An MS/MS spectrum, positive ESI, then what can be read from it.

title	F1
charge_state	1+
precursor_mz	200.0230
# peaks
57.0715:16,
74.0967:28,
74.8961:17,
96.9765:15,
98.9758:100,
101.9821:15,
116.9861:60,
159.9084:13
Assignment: Likely inorganic or metal-containing ion. A better scan would help confirm this. Confidence 0.78. It comes off at 13.5 min. CE 35.

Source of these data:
Species: Vibrio cholerae
Instrument: Thermo Fusion Orbitrap
Strain: N16961 background
Method: hilic pos
Material: bacterial cells
Sample: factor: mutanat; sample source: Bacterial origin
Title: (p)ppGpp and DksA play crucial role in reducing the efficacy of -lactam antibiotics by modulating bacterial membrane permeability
